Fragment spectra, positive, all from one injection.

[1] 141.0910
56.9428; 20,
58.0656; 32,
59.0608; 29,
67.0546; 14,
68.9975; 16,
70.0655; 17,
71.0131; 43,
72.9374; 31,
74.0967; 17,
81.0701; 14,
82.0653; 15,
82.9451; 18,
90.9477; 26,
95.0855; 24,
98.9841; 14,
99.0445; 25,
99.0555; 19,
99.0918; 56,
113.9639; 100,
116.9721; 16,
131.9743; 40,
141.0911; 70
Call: Mass differences fit C3H6 to 99.0445, CH2O2 to 95.0855, C2H4O2 to 81.0701. Fragments with one fitting formula: 99.0918 C5H11N2+, 99.0555 C4H7N2O+, 99.0445 C5H7O2+, 95.0855 C7H11+, 82.0653 C5H8N+, 81.0701 C6H9+, 71.0131 C3H3O2+, 70.0655 C4H8N+, 67.0546 C5H7+. Often a marker: 70.0655 (proline immonium); isomers are possible. No formula scored well. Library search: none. RT 4.2 min.

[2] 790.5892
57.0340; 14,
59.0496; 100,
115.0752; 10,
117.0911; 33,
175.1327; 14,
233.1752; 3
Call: Likely CC(O)COC(C)COC(C)COC(C)COC(C)COC(C)COC(C)COC(C)COC(C)COC(C)COC(C)COC(C)COC(C)CO (C39H80O14, [M+NH4]+). RT 4.3 min.
Peak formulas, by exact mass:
- 57.0340 C3H5O+
- 59.0496 C3H7O+
- 115.0752 C6H11O2+
- 117.0911 C6H13O2+
- 175.1327 C9H19O3+
Ranked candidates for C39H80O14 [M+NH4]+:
- CC(O)COC(C)COC(C)COC(C)COC(C)COC(C)COC(C)COC(C)COC(C)COC(C)COC(C)COC(C)COC(C)CO, p=0.77
- none of these, p=0.23

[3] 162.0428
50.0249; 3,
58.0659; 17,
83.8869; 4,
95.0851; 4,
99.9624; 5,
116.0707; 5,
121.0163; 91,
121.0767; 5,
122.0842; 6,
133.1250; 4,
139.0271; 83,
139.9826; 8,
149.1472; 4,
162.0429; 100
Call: Likely calcium adduct ion: CaC2H10N4O2+. RT 4.3 min.

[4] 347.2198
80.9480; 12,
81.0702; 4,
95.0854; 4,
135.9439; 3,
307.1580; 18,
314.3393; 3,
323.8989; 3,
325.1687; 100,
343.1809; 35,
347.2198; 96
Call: Tentative composition C21H31O4+. A better scan would help confirm this. Much of the strong signal is not assigned to this ion. RT 4.3 min.

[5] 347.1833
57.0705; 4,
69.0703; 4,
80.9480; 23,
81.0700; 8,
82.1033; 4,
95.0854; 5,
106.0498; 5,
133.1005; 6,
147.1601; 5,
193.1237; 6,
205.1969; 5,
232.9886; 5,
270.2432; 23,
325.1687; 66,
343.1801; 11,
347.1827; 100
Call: Fragments with one fitting formula: 147.1601 C6H19N4+, 133.1005 C10H13+, 106.0498 C3H8NO3+, 95.0854 C7H11+, 81.0700 C6H9+, 69.0703 C5H9+, 57.0705 C4H9+. No formula scored well. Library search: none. RT 4.2 min.

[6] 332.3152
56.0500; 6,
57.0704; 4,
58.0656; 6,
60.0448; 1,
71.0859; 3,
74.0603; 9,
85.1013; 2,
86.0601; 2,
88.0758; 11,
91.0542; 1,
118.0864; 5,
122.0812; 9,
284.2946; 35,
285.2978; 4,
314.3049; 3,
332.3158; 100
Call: Tentative composition C19H42NO3+. RT 4.2 min.
Peak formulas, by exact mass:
- 56.0500 C3H6N+
- 57.0704 C4H9+
- 58.0656 C3H8N+
- 71.0859 C5H11+
- 74.0603 C3H8NO+
- 85.1013 C6H13+
- 86.0601 C4H8NO+
- 88.0758 C4H10NO+
- 118.0864 C5H12NO2+
- 122.0812 C4H12NO3+
- 284.2946 C18H38NO+ (loss of CH4O2)
- 314.3049 C19H40NO2+ (loss of H2O)
- 332.3158 precursor
Ranked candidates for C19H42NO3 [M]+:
- CCCCCCCCCCCCCCC[N+](O)(CCO)CCO (in silico), p=0.14
- none of these, p=0.86

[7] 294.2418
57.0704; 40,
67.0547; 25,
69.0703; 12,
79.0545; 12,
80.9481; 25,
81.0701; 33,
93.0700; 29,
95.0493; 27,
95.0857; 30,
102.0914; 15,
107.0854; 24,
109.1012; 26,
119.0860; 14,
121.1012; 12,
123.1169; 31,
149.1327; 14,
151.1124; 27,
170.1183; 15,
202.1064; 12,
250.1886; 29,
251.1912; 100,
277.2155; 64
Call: Tentative composition C18H32NO2+. RT 4.2 min.
Peak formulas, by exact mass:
- 57.0704 C4H9+
- 67.0547 C5H7+
- 69.0703 C5H9+
- 79.0545 C6H7+
- 81.0701 C6H9+
- 93.0700 C7H9+
- 95.0493 C6H7O+
- 95.0857 C7H11+
- 102.0914 C5H12NO+
- 107.0854 C8H11+
- 109.1012 C8H13+
- 119.0860 C9H11+
- 121.1012 C9H13+
- 123.1169 C9H15+
- 149.1327 C11H17+
- 151.1124 C10H15O+
- 170.1183 C9H16NO2+
- 277.2155 C18H29O2+ (loss of NH3)

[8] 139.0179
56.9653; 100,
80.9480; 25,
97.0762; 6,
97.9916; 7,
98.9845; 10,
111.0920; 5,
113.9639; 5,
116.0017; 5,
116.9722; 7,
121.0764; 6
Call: Likely calcium adduct ion: CaC4H7N2O+. A better scan would help confirm this. RT 4.2 min.

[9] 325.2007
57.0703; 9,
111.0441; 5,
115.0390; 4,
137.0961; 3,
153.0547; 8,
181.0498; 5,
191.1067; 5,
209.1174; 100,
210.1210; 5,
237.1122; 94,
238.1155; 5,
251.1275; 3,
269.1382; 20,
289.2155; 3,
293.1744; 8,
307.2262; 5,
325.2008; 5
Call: Likely formula C18H28O5 ([M+H]+, ion C18H29O5+). RT 4.2 min.
Peak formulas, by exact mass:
- 57.0703 C4H9+
- 111.0441 C6H7O2+
- 153.0547 C8H9O3+
- 181.0498 C9H9O4+
- 191.1067 C12H15O2+
- 209.1174 C12H17O3+
- 237.1122 C13H17O4+ (loss of C5H12O)
- 269.1382 C14H21O5+ (loss of C4H8)
- 293.1744 C17H25O4+ (loss of CH4O)
- 325.2008 precursor

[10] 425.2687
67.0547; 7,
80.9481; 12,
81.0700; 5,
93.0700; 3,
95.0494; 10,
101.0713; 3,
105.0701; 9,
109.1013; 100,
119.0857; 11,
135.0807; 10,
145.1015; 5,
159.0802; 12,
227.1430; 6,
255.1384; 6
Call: [M+H]+ of C27H36O4; a weak lead is Apo-10a(2)-fucoxanthinal, CC(C=CC=O)=CC=CC=C(C)C=CC=C(C)C(=O)CC12OC1(C)CC(O)CC2(C)C or something close to it. RT 4.2 min.
Peak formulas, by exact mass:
- 67.0547 C5H7+
- 81.0700 C6H9+
- 95.0494 C6H7O+
- 105.0701 C8H9+
- 109.1013 C8H13+
- 119.0857 C9H11+
- 135.0807 C9H11O+
- 145.1015 C11H13+
- 159.0802 C11H11O+
- 227.1430 C16H19O+
- 255.1384 C17H19O2+
Ranked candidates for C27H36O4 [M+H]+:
- Apo-10a(2)-fucoxanthinal, CC(C=CC=O)=CC=CC=C(C)C=CC=C(C)C(=O)CC12OC1(C)CC(O)CC2(C)C, p=0.40
- CC(C=CC=O)=CC=CC=C(C)C=CC=C(C)C(=O)CC(=O)C1(C)CC(O)CC1(C)C (in silico), p=0.05
- none of these, p=0.55

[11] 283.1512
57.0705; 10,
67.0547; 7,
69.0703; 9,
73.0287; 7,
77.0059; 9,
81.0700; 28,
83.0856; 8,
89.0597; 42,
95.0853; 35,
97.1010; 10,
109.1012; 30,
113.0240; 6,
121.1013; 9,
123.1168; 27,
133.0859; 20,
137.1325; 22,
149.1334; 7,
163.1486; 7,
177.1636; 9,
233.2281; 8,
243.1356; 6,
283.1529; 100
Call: Likely formula C13H24O5 ([M+Na]+, ion C13H24NaO5+). Another ion of the same compound would help confirm this. RT 4.2 min.
Peak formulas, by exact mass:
- 57.0705 C4H9+
- 67.0547 C5H7+
- 69.0703 C5H9+
- 73.0287 C3H5O2+
- 81.0700 C6H9+
- 83.0856 C6H11+
- 89.0597 C4H9O2+
- 95.0853 C7H11+
- 97.1010 C7H13+
- 109.1012 C8H13+
- 113.0240 C5H5O3+
- 121.1013 C9H13+
- 123.1168 C9H15+
- 133.0859 C6H13O3+
- 137.1325 C10H17+
- 149.1334 C11H17+
- 163.1486 C12H19+
- 283.1529 precursor

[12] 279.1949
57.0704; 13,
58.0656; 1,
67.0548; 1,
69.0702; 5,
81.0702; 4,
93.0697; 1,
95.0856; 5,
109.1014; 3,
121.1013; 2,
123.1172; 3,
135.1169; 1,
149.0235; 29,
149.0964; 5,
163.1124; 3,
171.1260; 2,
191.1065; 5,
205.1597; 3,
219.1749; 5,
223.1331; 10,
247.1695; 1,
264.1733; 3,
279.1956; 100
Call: Likely formula C17H26O3 ([M+H]+, ion C17H27O3+). RT 4.3 min.
Peak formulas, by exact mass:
- 57.0704 C4H9+
- 67.0548 C5H7+
- 69.0702 C5H9+
- 81.0702 C6H9+
- 93.0697 C7H9+
- 95.0856 C7H11+
- 109.1014 C8H13+
- 121.1013 C9H13+
- 123.1172 C9H15+
- 135.1169 C10H15+
- 149.0964 C10H13O+
- 163.1124 C11H15O+
- 191.1065 C12H15O2+ (loss of C5H12O)
- 205.1597 C14H21O+ (loss of C3H6O2)
- 219.1749 C15H23O+ (loss of C2H4O2)
- 223.1331 C13H19O3+ (loss of C4H8)
- 247.1695 C16H23O2+ (loss of CH4O)
- 279.1956 precursor

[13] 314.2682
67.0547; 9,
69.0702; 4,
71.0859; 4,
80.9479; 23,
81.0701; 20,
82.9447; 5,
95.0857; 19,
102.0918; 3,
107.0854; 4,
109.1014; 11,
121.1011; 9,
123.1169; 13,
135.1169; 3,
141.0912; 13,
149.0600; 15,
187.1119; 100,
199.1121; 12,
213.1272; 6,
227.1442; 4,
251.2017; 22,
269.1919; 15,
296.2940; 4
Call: Tentative composition C18H36NO3+. Much of the strong signal is not assigned to this ion. RT 4.2 min.

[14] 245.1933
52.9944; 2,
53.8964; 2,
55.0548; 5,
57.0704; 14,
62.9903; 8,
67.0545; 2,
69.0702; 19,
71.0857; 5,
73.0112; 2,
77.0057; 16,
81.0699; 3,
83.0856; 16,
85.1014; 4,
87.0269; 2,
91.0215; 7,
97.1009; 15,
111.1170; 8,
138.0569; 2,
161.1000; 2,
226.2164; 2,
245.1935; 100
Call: Likely formula C14H28OS ([M+H]+, ion C14H29OS+). RT 4.3 min.
Peak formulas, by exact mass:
- 55.0548 C4H7+
- 57.0704 C4H9+
- 62.9903 CH3OS+
- 67.0545 C5H7+
- 69.0702 C5H9+
- 71.0857 C5H11+
- 73.0112 C3H5S+
- 77.0057 C2H5OS+
- 81.0699 C6H9+
- 83.0856 C6H11+
- 85.1014 C6H13+
- 87.0269 C4H7S+
- 91.0215 C3H7OS+
- 97.1009 C7H13+
- 111.1170 C8H15+
- 161.1000 C8H17OS+ (loss of C6H12)
- 245.1935 precursor

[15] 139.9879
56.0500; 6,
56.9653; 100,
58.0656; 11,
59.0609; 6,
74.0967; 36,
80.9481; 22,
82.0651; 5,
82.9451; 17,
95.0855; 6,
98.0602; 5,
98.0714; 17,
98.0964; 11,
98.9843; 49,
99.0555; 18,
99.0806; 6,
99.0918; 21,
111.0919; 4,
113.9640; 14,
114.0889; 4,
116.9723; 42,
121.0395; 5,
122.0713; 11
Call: Reads as inorganic or metal-containing ion. A better scan would help confirm this. RT 4.3 min.

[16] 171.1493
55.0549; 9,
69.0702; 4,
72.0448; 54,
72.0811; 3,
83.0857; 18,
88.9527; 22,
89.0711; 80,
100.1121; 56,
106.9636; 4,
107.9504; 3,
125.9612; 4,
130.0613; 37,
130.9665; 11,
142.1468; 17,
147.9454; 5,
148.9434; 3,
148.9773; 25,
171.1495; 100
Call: Likely formula C9H18N2O ([M+H]+, ion C9H19N2O+). RT 4.3 min.
Peak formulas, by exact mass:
- 55.0549 C4H7+
- 69.0702 C5H9+
- 72.0448 C3H6NO+ (loss of C6H13N)
- 83.0857 C6H11+ (loss of C3H8N2O)
- 89.0711 C3H9N2O+ (loss of C6H10)
- 100.1121 C6H14N+ (loss of C3H5NO)
- 171.1495 precursor

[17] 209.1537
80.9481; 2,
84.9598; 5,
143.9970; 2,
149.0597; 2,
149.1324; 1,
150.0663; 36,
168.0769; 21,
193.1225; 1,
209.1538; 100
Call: Tentative composition C13H21O2+. A better scan would help confirm this. RT 4.4 min.

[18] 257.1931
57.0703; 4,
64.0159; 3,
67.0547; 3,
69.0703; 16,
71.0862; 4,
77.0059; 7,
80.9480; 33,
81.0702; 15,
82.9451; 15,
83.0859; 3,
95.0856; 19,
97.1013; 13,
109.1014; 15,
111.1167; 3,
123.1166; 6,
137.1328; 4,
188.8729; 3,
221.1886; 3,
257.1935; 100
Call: Fragments with one fitting formula: 137.1328 C10H17+, 123.1166 C9H15+, 111.1167 C8H15+, 109.1014 C8H13+, 97.1013 C7H13+, 95.0856 C7H11+, 83.0859 C6H11+, 81.0702 C6H9+, 71.0862 C5H11+, 69.0703 C5H9+, 67.0547 C5H7+, 57.0703 C4H9+. No formula scored well. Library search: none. RT 4.3 min.

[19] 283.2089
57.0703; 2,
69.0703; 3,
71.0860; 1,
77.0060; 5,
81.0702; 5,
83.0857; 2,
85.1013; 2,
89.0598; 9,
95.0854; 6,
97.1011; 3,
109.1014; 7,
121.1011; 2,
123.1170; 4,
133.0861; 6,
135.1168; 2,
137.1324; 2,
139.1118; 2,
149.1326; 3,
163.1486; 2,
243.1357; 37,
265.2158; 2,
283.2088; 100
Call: Fragments with one fitting formula: 149.1326 C11H17+, 137.1324 C10H17+, 135.1168 C10H15+, 123.1170 C9H15+, 121.1011 C9H13+, 109.1014 C8H13+, 97.1011 C7H13+, 95.0854 C7H11+, 83.0857 C6H11+, 81.0702 C6H9+, 69.0703 C5H9+, 57.0703 C4H9+. No formula scored well. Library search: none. RT 4.3 min.

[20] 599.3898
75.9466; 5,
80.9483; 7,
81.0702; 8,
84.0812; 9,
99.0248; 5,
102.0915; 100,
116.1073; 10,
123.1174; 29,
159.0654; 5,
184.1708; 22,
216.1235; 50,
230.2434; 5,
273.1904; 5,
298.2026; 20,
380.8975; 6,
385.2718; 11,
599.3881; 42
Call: Fragments with one fitting formula: 123.1174 C9H15+, 116.1073 C6H14NO+, 84.0812 C5H10N+, 81.0702 C6H9+. Candidate ion formulas, none certain: C31H55N2O9+ 0.15. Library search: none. RT 4.3 min.

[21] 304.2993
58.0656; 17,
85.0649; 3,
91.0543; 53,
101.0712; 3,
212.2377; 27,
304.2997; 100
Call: [M]+ of C21H38N; a weak lead is Benzododecinium, CCCCCCCCCCCC[N+](C)(C)Cc1ccccc1 or something close to it. RT 4.3 min.
Peak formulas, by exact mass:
- 58.0656 C3H8N+
- 91.0543 C7H7+
- 212.2377 C14H30N+ (loss of C7H8)
- 304.2997 precursor
Ranked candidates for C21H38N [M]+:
- Benzododecinium, CCCCCCCCCCCC[N+](C)(C)Cc1ccccc1, p=0.69
- none of these, p=0.31

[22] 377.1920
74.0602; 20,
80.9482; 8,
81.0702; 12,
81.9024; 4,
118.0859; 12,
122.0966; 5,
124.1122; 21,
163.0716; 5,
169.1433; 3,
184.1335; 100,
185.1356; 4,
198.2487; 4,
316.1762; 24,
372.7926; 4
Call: Fragments with one fitting formula: 124.1122 C8H14N+, 122.0966 C8H12N+, 118.0859 C5H12NO2+, 81.0702 C6H9+, 74.0602 C3H8NO+. Candidate ion formulas, none certain: C16H29N2O8+ 0.47. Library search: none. RT 4.3 min.

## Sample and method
Source given for the study: environmental samples
Instrument: Q Exactive
Preparation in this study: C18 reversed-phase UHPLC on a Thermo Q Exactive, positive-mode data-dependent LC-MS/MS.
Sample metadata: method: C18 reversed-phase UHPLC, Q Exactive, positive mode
Title: EMP 500 Metabolomics
